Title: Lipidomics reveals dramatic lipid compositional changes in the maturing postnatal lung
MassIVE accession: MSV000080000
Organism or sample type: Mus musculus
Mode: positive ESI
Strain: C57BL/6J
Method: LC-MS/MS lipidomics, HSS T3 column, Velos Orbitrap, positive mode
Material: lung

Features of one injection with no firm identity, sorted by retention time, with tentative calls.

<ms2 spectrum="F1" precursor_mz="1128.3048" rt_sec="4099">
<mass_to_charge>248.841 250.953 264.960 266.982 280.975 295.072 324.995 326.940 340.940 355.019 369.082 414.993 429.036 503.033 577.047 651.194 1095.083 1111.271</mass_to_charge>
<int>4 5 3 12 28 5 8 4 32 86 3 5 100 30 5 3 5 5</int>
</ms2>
Likely siloxane background ion. A better scan would help confirm this. (p = 0.93)

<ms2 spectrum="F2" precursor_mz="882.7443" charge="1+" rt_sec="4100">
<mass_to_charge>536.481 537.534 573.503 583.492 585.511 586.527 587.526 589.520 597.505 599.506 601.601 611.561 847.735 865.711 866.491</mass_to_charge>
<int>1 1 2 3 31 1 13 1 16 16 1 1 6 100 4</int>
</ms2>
Composition C56H100NO6+; not identified further. A better scan would help confirm this.

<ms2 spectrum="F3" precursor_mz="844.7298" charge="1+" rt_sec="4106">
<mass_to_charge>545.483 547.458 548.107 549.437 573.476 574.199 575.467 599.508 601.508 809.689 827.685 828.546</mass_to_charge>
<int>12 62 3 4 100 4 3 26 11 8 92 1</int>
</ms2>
Composition C53H98NO6+; not identified further.

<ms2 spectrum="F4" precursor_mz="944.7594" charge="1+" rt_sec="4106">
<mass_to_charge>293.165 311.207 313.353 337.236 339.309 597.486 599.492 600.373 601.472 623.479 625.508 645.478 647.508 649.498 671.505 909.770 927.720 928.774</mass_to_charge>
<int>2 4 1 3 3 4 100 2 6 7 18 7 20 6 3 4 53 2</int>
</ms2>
Composition C61H102NO6+; not identified further.

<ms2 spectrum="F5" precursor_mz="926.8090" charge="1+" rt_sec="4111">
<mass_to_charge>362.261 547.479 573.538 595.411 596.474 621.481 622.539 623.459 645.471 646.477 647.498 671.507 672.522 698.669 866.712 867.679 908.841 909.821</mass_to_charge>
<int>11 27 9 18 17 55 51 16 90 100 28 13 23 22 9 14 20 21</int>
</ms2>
Ion formula probably C59H108NO6+.

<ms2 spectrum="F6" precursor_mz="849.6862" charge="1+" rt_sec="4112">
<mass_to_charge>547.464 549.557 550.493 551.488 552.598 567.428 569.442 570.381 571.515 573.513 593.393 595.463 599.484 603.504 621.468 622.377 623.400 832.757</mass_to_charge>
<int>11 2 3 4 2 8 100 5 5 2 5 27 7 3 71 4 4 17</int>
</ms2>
Composition C53H94NaO6+; not identified further. A better scan would help confirm this.

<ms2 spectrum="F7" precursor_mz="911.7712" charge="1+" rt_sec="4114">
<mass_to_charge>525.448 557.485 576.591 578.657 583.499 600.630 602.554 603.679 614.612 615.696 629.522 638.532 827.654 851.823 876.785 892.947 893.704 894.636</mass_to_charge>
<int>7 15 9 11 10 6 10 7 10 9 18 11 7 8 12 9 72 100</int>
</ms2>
Ion formula probably C57H103N2O6+. This ion alone may not settle the call. Some main peaks are unassigned, so the spectrum may be mixed.

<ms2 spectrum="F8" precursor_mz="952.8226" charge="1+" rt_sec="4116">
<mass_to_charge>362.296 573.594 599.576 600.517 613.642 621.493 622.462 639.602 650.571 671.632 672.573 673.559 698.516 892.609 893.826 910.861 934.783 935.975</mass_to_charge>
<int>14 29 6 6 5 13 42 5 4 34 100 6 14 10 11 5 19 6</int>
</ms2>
Ion formula probably C61H110NO6+.

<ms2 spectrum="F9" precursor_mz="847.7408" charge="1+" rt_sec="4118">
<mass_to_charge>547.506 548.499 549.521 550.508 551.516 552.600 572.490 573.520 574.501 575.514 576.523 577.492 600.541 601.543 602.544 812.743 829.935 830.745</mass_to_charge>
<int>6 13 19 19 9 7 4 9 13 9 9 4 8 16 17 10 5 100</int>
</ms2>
Ion formula probably C52H99N2O6+. This ion alone may not settle the call. (p = 0.75).
Peak formulas, by exact mass: 830.745: C52H98N2O5+•; 574.501: C33H68NO6+; 573.520: C38H69O3+; 549.521: C36H69O3+; 548.499: C35H66NO3+; 547.506: C36H67O3+

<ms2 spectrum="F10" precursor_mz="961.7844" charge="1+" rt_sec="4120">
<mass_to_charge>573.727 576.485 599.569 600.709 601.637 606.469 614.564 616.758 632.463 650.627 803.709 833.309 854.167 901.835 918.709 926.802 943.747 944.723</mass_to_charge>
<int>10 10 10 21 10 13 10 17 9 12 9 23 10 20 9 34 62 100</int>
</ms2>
Ion formula probably C61H105N2O6+. This ion alone may not settle the call. Some main peaks are unassigned, so the spectrum may be mixed.

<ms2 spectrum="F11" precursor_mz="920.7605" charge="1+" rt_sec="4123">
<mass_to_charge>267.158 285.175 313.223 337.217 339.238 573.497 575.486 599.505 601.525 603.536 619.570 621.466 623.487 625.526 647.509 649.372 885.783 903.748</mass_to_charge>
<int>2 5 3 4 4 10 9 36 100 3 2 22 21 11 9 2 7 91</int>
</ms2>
Composition C59H102NO6+; not identified further. A better scan would help confirm this.

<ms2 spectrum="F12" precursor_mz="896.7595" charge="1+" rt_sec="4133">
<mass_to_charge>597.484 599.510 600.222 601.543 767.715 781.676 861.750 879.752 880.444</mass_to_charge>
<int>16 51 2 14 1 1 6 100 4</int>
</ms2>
Ion formula probably C57H102NO6+.

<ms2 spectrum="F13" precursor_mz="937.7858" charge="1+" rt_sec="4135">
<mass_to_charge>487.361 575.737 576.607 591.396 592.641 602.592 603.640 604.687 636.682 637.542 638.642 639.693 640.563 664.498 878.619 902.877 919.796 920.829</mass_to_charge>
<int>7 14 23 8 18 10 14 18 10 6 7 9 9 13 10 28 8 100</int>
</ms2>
Ion formula probably C59H105N2O6+. This ion alone may not settle the call. Some main peaks are unassigned, so the spectrum may be mixed.

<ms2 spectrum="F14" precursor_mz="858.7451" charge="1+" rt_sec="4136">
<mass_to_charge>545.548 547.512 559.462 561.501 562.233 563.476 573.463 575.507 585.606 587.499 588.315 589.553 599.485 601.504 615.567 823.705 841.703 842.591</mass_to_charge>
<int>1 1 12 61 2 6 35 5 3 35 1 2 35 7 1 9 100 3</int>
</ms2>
Composition C54H100NO6+; not identified further. A better scan would help confirm this.

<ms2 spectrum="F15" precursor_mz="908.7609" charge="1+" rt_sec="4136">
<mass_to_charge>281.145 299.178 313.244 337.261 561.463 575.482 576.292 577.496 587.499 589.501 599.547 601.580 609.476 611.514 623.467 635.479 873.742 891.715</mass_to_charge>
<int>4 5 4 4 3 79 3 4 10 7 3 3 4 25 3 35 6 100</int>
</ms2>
Ion formula probably C58H102NO6+. Some main peaks are unassigned, so the spectrum may be mixed.

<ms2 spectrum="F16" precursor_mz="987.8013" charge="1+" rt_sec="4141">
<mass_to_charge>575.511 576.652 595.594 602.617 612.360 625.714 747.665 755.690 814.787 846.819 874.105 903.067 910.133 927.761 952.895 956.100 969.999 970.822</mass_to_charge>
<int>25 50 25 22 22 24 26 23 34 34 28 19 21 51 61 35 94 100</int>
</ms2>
Ion formula probably C63H107N2O6+. This ion alone may not settle the call.

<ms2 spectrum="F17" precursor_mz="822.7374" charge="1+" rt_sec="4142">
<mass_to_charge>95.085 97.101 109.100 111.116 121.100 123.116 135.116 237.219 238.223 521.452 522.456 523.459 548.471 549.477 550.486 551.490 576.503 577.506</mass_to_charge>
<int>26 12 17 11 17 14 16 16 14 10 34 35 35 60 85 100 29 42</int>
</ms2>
Ion formula probably C51H98NO6+. The selected precursor is its M+2 isotope peak.

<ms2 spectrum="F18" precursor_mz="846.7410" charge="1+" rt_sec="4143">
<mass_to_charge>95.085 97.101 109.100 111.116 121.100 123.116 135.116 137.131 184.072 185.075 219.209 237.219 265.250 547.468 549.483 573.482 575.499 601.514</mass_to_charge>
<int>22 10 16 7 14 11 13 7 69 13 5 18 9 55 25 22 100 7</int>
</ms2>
Fragments with one fitting formula: 137.131 C10H17+, 135.116 C10H15+, 123.116 C9H15+, 121.100 C9H13+, 111.116 C8H15+, 109.100 C8H13+, 97.101 C7H13+, 95.085 C7H11+.

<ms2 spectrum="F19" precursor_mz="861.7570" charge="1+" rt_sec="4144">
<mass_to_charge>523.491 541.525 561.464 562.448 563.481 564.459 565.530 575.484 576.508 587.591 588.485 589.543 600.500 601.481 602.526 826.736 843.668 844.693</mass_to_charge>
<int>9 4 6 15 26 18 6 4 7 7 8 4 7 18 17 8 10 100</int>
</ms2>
Ion formula probably C53H101N2O6+. This ion alone may not settle the call. Some main peaks are unassigned, so the spectrum may be mixed.

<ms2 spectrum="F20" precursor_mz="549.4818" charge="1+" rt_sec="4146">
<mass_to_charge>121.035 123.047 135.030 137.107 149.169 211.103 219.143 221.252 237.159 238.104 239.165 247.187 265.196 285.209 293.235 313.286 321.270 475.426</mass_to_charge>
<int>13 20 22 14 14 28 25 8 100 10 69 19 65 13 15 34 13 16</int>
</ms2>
Composition C35H65O4+; not identified further. A better scan would help confirm this.

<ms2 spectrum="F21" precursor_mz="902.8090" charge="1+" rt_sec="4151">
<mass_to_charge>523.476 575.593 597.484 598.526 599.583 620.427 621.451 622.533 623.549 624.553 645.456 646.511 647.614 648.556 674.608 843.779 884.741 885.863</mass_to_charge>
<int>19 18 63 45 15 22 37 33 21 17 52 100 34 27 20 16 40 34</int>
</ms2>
Ion formula probably C57H108NO6+.

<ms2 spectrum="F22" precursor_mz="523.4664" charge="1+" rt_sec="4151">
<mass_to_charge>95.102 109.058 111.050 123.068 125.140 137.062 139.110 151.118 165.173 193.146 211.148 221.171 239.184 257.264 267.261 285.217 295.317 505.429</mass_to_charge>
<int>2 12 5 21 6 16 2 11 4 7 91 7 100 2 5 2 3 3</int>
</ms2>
Composition C33H63O4+; not identified further. A better scan would help confirm this.

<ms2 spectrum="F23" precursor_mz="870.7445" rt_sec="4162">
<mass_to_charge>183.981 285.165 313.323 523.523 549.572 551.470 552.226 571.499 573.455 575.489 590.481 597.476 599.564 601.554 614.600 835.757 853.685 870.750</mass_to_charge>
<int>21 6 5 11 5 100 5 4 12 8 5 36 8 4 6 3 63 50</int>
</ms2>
Ion formula probably C55H100NO6+.

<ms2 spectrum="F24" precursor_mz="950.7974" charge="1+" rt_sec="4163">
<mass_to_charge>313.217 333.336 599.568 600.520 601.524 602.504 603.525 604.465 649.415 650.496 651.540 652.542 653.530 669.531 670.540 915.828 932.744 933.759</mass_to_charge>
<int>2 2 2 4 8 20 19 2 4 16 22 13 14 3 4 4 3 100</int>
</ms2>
Ion formula probably C61H106NO6+. The selected precursor is its M+2 isotope peak.

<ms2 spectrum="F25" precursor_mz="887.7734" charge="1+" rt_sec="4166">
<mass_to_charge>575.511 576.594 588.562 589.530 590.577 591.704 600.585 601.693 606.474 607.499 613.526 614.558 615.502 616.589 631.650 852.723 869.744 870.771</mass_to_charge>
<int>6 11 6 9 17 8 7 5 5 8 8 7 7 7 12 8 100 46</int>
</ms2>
Ion formula probably C55H103N2O6+. This ion alone may not settle the call. (p = 0.68).
Peak formulas, by exact mass: 870.771: C55H102N2O5+•; 869.744: C55H99NO6+•; 613.526: C39H69N2O3+; 607.499: C36H67N2O5+; 575.511: C36H67N2O3+
